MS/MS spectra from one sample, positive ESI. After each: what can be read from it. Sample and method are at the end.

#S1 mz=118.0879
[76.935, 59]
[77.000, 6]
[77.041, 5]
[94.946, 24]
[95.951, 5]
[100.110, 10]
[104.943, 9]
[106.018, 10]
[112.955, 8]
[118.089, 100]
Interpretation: Best ion formula, uncertain: C5H12NO2+. It comes off at 5.8 min.

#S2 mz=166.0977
[83.060, 34] = C4H7N2+ loss of C4H5NO
[86.065, 7]
[94.068, 8] = C6H8N+ loss of C2H4N2O
[95.077, 5]
[103.057, 7]
[106.067, 7] = C7H8N+ loss of CH4N2O
[107.049, 5]
[108.048, 8]
[108.064, 7]
[109.078, 7] = C6H9N2+ loss of C2H3NO
[119.059, 7]
[120.080, 12]
[123.077, 14]
[124.087, 100] = C6H10N3+ loss of C2H2O
[125.084, 11]
[148.089, 10] = C8H10N3+ loss of H2O
[150.066, 10] = C7H8N3O+ loss of CH4
Interpretation: C8H12N3O+; most likely C8H11N3O as [M+H]+. No structure assigned. It comes off at 6.0 min.
Possible structures for C8H11N3O [M+H]+ (probability): N-(2H-1,4-diazepin-6-yl)-N-methylacetamide, CC(=O)N(C)C1=CN=CCN=C1 0.13; other 0.87

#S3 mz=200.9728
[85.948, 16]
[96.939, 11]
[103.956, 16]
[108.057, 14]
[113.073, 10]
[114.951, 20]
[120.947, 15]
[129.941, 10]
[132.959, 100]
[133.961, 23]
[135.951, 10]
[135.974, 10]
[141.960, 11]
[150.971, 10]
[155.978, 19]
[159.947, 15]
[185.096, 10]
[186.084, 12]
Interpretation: Likely inorganic or metal-containing ion. A better scan would help confirm this. It comes off at 6.1 min.

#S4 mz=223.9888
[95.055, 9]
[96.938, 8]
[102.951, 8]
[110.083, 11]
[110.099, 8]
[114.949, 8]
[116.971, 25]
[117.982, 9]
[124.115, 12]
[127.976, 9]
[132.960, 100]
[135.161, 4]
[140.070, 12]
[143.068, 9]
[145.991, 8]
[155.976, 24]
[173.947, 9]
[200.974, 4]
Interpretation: Likely inorganic or metal-containing ion. A better scan would help confirm this. It comes off at 6.1 min.

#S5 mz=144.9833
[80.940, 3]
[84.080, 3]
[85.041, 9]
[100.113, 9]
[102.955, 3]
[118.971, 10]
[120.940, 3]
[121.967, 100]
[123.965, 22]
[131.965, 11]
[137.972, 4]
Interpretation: Likely inorganic or metal-containing ion. It comes off at 6.1 min.

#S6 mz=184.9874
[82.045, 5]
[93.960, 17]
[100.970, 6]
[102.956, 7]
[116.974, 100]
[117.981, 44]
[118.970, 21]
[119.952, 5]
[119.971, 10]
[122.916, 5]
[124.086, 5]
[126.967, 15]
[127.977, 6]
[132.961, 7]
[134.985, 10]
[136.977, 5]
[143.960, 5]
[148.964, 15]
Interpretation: Likely inorganic or metal-containing ion. A better scan would help confirm this. It comes off at 6.2 min.

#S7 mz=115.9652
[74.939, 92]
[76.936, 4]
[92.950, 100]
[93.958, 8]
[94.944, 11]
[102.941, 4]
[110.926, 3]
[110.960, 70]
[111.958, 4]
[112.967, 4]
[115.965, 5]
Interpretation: Likely inorganic or metal-containing ion. It comes off at 6.2 min.

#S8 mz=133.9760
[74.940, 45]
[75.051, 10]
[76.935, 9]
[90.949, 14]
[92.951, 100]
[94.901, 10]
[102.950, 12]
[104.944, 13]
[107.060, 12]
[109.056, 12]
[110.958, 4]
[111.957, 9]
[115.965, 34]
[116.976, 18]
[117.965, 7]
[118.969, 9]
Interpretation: Likely inorganic or metal-containing ion. It comes off at 6.2 min.

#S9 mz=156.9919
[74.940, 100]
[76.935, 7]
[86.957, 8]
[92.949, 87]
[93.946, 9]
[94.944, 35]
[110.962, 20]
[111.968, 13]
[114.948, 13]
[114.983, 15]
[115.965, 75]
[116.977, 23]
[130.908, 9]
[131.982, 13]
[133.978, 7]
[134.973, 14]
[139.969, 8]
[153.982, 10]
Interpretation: Likely inorganic or metal-containing ion. It comes off at 6.2 min.

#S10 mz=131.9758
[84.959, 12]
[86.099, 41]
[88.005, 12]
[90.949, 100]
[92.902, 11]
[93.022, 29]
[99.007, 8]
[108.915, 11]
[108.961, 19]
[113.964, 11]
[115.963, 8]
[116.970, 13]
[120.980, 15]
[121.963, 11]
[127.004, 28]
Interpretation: Likely inorganic or metal-containing ion. A better scan would help confirm this. It comes off at 6.7 min.

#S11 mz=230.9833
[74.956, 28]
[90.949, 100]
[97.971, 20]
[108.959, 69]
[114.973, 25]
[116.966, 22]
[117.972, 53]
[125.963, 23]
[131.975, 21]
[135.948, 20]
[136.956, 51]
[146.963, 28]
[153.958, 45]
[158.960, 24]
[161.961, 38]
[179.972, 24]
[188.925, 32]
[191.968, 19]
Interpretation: Likely inorganic or metal-containing ion. A better scan would help confirm this. It comes off at 6.7 min.

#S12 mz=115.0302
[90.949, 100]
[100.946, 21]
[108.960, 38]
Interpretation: Likely inorganic or metal-containing ion. It comes off at 6.8 min.

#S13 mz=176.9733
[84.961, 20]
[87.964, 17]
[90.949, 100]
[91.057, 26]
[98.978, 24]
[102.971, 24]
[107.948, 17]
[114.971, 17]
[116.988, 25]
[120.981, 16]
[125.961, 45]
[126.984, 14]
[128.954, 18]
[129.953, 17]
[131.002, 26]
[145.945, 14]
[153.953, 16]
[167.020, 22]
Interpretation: Likely inorganic or metal-containing ion. A better scan would help confirm this. It comes off at 6.8 min.

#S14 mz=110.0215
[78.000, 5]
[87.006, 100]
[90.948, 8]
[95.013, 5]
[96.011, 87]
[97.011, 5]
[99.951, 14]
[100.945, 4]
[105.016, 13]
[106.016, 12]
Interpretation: Reads as magnesium adduct ion (MgC2H4N3O+). A better scan would help confirm this. It comes off at 6.8 min.

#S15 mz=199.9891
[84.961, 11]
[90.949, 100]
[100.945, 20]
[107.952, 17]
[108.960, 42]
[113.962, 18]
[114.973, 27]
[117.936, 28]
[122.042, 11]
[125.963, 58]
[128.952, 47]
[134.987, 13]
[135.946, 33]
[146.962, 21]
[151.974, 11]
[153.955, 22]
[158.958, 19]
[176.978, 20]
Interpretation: Likely inorganic or metal-containing ion. A better scan would help confirm this. It comes off at 6.9 min.

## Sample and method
Source: Mus musculus
Instrument: maXis
Study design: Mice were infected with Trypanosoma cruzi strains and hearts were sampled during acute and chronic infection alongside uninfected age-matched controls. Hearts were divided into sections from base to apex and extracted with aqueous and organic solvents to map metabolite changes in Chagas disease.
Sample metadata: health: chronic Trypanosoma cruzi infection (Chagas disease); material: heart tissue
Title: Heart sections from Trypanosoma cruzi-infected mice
